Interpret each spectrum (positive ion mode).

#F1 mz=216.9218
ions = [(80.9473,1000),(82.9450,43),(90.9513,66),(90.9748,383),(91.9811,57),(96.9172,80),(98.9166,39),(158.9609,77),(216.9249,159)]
Likely salt cluster ion: C2O2ClF3Na3+. (p = 0.97). Elutes at 16 s.

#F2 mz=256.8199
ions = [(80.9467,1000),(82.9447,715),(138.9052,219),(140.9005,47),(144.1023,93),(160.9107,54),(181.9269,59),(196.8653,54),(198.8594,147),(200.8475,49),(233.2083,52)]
Reads as inorganic or metal-containing ion. (p = 0.80). Elutes at 18 s.

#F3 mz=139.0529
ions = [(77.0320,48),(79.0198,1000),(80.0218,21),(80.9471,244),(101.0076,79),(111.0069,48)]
Ion C3H11N2O2S+, likely [M+H]+ of C3H10N2O2S; structure open. This scan alone may not settle the call. (p = 0.84). Elutes at 19 s.
Fragment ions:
79.0198 = C2H7OS+ (loss of CH4N2O)

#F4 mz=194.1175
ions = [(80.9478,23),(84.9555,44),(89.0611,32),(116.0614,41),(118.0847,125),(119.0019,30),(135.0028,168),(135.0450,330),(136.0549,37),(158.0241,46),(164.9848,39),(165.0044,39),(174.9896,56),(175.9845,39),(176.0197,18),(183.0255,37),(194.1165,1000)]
Ion C11H16NO2+, likely [M+H]+ of C11H15NO2; structure open. Elutes at 21 s.

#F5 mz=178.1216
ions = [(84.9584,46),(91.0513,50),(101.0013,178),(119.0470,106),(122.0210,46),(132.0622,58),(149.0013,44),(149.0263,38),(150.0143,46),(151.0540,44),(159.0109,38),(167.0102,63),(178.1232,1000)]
Composition C11H16NO+; not identified further. This scan alone may not settle the call. Elutes at 21 s.

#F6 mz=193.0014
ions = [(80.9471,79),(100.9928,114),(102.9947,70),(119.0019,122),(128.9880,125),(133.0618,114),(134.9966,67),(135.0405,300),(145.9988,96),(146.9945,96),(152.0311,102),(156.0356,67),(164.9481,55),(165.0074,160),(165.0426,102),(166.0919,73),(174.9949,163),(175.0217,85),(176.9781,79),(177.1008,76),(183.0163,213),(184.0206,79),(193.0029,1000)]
Neutral losses: CH2O2 to 146.9945, C2H2O3 to 119.0019. Elutes at 23 s.

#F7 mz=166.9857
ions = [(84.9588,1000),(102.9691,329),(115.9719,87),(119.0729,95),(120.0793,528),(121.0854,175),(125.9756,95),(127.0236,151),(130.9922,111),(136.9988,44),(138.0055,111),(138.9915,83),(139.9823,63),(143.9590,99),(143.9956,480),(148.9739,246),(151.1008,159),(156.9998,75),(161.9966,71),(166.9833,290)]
Reads as inorganic or metal-containing ion. This scan alone may not settle the call. (p = 0.78). Elutes at 83 s.

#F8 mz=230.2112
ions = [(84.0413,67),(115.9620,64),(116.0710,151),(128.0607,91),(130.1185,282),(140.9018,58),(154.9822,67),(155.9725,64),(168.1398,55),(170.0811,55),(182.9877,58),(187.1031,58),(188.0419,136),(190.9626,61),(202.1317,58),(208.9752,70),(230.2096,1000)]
Best ion formula, uncertain: C13H28NO2+. Elutes at 114 s.

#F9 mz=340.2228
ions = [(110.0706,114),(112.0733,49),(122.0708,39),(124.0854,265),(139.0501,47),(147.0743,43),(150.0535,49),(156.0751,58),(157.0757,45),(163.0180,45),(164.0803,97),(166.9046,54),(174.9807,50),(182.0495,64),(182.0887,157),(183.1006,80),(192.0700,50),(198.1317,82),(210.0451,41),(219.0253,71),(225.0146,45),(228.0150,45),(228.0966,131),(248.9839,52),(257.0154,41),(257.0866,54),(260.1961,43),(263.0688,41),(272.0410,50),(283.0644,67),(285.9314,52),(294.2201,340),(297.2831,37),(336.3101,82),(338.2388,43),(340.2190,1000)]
Composition C17H30N3O4+; not identified further. This scan alone may not settle the call. Elutes at 147 s.

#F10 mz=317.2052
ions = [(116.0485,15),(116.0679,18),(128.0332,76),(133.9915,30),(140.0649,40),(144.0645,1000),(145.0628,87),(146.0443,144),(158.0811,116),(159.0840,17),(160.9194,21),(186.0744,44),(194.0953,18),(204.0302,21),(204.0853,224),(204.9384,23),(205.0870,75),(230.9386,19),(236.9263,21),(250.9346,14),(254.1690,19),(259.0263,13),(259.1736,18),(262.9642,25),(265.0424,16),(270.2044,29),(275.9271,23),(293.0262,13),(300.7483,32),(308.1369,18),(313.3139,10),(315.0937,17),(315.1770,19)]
Ranked ion formulas (unconfirmed): C15H29N2O5+, score 0.08. Elutes at 159 s.

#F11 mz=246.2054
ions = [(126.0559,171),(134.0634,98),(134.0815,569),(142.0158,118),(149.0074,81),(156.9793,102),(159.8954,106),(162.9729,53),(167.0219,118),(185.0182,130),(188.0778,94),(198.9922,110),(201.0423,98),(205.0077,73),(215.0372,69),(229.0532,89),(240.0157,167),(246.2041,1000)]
Best ion formula, uncertain: C13H28NO3+. This scan alone may not settle the call. Elutes at 160 s.

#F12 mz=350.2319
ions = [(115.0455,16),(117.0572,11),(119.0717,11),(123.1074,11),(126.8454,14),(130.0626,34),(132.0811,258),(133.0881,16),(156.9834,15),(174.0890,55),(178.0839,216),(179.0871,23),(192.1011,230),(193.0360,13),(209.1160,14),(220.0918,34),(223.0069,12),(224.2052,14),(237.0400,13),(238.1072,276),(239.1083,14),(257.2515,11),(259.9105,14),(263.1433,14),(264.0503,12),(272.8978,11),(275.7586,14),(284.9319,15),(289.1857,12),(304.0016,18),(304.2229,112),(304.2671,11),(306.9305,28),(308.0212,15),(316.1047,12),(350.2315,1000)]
Composition C20H32NO4+; not identified further. This scan alone may not settle the call. (p = 0.96). Elutes at 185 s.
Chance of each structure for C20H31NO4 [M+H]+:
CC(C)(C)OC(=O)CCNC(Cc1ccccc1)C(=O)OC(C)(C)C 0.12
other 0.88
Fragment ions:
132.0811 = C9H10N+
192.1011 = C11H14NO2+
209.1160 = C12H17O3+
238.1072 = C12H16NO4+
350.2315 = precursor

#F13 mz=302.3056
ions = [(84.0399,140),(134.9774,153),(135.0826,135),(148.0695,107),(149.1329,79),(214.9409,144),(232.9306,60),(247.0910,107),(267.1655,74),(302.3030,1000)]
Best ion formula, uncertain: C18H40NO2+. Elutes at 220 s.

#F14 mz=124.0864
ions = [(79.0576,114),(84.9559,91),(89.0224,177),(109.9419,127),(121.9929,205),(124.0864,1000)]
Best ion formula, uncertain: C6H10N3+. Elutes at 245 s.

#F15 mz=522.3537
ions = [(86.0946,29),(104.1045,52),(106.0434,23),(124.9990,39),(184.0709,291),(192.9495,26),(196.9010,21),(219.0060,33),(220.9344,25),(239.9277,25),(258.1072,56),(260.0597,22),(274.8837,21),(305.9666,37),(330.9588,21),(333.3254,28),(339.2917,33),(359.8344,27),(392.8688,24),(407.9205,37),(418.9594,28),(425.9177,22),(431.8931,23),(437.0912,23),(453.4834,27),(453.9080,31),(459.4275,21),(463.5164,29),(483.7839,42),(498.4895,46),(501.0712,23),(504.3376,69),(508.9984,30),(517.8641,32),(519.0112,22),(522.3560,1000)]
Composition C26H53NO7P+; not identified further. Elutes at 285 s.

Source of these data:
Source: Mus musculus
Instrument: maXis
Health: autism spectrum disorder model
Project: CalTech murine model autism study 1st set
